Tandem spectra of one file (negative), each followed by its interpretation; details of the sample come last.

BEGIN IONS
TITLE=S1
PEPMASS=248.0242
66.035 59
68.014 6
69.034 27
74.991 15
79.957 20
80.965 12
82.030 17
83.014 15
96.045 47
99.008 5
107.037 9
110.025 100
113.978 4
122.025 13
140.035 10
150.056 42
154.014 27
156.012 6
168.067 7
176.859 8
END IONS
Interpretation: Likely formula C8H11NO6S ([M-H]-, ion C8H10NO6S-). Confidence 0.81. CE 40.
Assigned peaks: 168.067: C8H10NO3- | 156.012: C6H6NO2S- | 154.014: C6H4NO4- | 150.056: C8H8NO2- | 140.035: C6H6NO3- | 122.025: C6H4NO2- | 110.025: C5H4NO2- | 99.008: C4H3O3- | 96.045: C5H6NO- | 83.014: C4H3O2- | 82.030: C4H4NO- | 80.965: HO3S- | 74.991: C2H3OS- | 69.034: C4H5O- | 68.014: C3H2NO- | 66.035: C4H4N-

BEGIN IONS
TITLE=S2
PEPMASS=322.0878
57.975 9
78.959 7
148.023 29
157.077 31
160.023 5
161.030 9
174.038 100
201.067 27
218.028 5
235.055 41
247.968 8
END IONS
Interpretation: Best ion formula, uncertain: C14H16N3O4S-. Confidence 0.57. CE 40.
Assigned peaks: 235.055: C11H11N2O2S- | 218.028: C11H8NO2S- | 201.067: C11H9N2O2- | 174.038: C10H8NS- | 160.023: C9H6NS- | 157.077: C10H9N2- | 148.023: C8H6NS- | 57.975: CNS-
Ranked candidates for C14H17N3O4S [M-H]-: NC(CSc1[nH]c2ccccc2c1CC(N)C(=O)O)C(=O)O (38%) | not listed (62%)

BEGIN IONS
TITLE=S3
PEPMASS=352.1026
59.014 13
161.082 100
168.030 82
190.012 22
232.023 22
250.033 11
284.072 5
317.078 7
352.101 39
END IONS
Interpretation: Ranked ion formulas (unconfirmed): C9H23NO11P- (score 0.64, explains 84%). Assuming C9H23NO11P-: fragment formulas: 250.033 C4H13NO9P-, 232.023 C4H11NO8P-, 190.012 C2H9NO7P-, 168.030 C7H6NO4-, 161.082 C7H13O4-, 59.014 C2H3O2-. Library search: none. CE 20.

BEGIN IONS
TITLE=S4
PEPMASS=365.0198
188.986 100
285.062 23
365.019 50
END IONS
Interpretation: Reads as inorganic or metal-containing ion. Confidence 0.80. CE 15.

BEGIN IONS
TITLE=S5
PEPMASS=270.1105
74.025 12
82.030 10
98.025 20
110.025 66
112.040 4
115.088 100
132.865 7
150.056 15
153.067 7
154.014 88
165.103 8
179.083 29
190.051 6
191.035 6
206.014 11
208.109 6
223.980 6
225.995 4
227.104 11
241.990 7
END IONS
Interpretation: Best ion formula, uncertain: C11H16N3O5-. Confidence 0.59. CE 30.
Assigned peaks: 227.104: C10H15N2O4- | 208.109: C10H14N3O2- | 191.035: C10H7O4- | 190.051: C10H8NO3- | 179.083: C9H11N2O2- | 165.103: C9H13N2O- | 154.014: C6H4NO4- | 153.067: C7H9N2O2- | 150.056: C8H8NO2- | 115.088: C5H11N2O- | 112.040: C5H6NO2- | 110.025: C5H4NO2- | 98.025: C4H4NO2- | 82.030: C4H4NO- | 74.025: C2H4NO2-

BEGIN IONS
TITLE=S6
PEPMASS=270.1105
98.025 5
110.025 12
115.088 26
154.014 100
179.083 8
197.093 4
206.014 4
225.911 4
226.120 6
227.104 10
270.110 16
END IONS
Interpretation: Best ion formula, uncertain: C11H16N3O5-. Confidence 0.59. CE 20.
Assigned peaks: 270.110: C11H16N3O5- (precursor) | 227.104: C10H15N2O4- | 226.120: C10H16N3O3- | 197.093: C9H13N2O3- | 179.083: C9H11N2O2- | 154.014: C6H4NO4- | 115.088: C5H11N2O- | 110.025: C5H4NO2- | 98.025: C4H4NO2-

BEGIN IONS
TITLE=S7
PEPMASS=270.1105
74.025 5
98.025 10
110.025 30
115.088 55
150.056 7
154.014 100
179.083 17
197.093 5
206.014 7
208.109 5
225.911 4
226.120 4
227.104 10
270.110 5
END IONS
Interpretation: Best ion formula, uncertain: C11H16N3O5-. Confidence 0.59. CE 25.
Assigned peaks: 270.110: C11H16N3O5- (precursor) | 227.104: C10H15N2O4- | 226.120: C10H16N3O3- | 208.109: C10H14N3O2- | 197.093: C9H13N2O3- | 179.083: C9H11N2O2- | 154.014: C6H4NO4- | 150.056: C8H8NO2- | 115.088: C5H11N2O- | 110.025: C5H4NO2- | 98.025: C4H4NO2- | 74.025: C2H4NO2-

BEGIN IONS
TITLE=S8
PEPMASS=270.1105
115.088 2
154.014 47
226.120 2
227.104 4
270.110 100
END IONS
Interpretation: Best ion formula, uncertain: C11H16N3O5-. Confidence 0.59. CE 10.
Assigned peaks: 270.110: C11H16N3O5- (precursor) | 227.104: C10H15N2O4- | 226.120: C10H16N3O3- | 154.014: C6H4NO4- | 115.088: C5H11N2O-
Ranked candidates for C11H17N3O5 [M-H]-: CC(C)C(N)C(=O)NC1CC(=O)N(CC(=O)O)C1=O (17%) | not listed (83%)

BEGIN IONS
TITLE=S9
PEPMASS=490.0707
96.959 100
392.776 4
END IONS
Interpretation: Reads as inorganic or metal-containing ion. Confidence 0.80. CE 25.

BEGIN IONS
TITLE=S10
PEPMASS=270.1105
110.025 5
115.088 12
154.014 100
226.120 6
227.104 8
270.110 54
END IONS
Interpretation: Best ion formula, uncertain: C11H16N3O5-. Confidence 0.59. CE 15.
Assigned peaks: 270.110: C11H16N3O5- (precursor) | 227.104: C10H15N2O4- | 226.120: C10H16N3O3- | 154.014: C6H4NO4- | 115.088: C5H11N2O- | 110.025: C5H4NO2-
Ranked candidates for C11H17N3O5 [M-H]-: CC(C)C(N)C(=O)NC1CC(=O)N(CC(=O)O)C1=O (17%) | not listed (83%)

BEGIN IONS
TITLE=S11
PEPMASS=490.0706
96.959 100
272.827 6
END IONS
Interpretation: Reads as inorganic or metal-containing ion. Confidence 0.80. CE 50.

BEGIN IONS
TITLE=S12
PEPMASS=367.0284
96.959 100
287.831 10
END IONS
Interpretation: Reads as inorganic or metal-containing ion. Confidence 0.80. CE 25.

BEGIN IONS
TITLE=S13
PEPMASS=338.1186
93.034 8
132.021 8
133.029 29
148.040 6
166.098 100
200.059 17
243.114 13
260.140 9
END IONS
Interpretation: Tentatively CC1(C)SC(CNC(=O)C(N)c2ccc(O)cc2)NC1C(=O)O (C15H21N3O4S, [M-H]-). Likely class: Carboxylic acids and derivatives. Confidence 0.53. CE 30.
Assigned peaks: 260.140: C14H18N3O2- | 243.114: C14H15N2O2- | 200.059: C11H8N2O2-• | 166.098: C8H12N3O- | 148.040: C8H6NO2- | 133.029: C8H5O2- | 93.034: C6H5O-
Ranked candidates for C15H21N3O4S [M-H]-: CC1(C)SC(CNC(=O)C(N)c2ccc(O)cc2)NC1C(=O)O (53%) | not listed (47%)

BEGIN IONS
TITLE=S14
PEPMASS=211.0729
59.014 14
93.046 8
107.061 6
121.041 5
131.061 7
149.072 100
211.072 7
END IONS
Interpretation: Likely formula C9H12N2O4 ([M-H]-, ion C9H11N2O4-). Confidence 0.71. CE 25.
Assigned peaks: 211.072: C9H11N2O4- (precursor) | 149.072: C8H9N2O- | 131.061: C8H7N2- | 121.041: C6H5N2O- | 107.061: C6H7N2- | 93.046: C5H5N2- | 59.014: C2H3O2-

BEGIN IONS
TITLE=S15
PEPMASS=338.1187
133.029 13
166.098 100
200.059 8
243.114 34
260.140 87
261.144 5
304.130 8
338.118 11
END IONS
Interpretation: Tentatively CC1(C)SC(CNC(=O)C(N)c2ccc(O)cc2)NC1C(=O)O (C15H21N3O4S, [M-H]-). Likely class: Carboxylic acids and derivatives. Confidence 0.52. CE 20.
Assigned peaks: 338.118: C15H20N3O4S- (precursor) | 304.130: C15H18N3O4- | 260.140: C14H18N3O2- | 243.114: C14H15N2O2- | 166.098: C8H12N3O- | 133.029: C8H5O2-
Ranked candidates for C15H21N3O4S [M-H]-: CC1(C)SC(CNC(=O)C(N)c2ccc(O)cc2)NC1C(=O)O (52%) | not listed (48%)

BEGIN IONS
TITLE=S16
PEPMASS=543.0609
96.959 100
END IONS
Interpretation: Reads as inorganic or metal-containing ion. Confidence 0.80. CE 25.

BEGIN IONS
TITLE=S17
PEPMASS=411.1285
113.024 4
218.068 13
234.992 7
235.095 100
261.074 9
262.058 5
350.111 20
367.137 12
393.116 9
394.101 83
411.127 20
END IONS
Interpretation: Mass differences fit NH3 to 394.101, CO2 to 367.137, C6H8O6 to 235.095. No confident formula. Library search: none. CE 25.

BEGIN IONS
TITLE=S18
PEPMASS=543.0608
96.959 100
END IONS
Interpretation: Reads as inorganic or metal-containing ion. Confidence 0.80. CE 30.

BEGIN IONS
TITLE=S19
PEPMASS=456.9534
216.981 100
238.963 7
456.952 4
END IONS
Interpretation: Reads as inorganic or metal-containing ion. Confidence 0.80. CE 20.

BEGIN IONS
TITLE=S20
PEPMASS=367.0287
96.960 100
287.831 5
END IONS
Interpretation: Reads as inorganic or metal-containing ion. Confidence 0.80. CE 10.

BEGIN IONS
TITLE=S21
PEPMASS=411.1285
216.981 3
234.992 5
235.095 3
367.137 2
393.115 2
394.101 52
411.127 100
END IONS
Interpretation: Mass differences fit NH3 to 394.101. Ranked ion formulas (unconfirmed): C15H27N2O7S2- (score 0.11, explains 92%). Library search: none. CE 15.

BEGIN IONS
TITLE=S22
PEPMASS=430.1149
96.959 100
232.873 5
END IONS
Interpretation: Ranked ion formulas (unconfirmed): C22H21FNO5S- (score 0.09, explains 64%). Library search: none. CE 50.

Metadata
Species named by the depositors: Homo sapiens
Study: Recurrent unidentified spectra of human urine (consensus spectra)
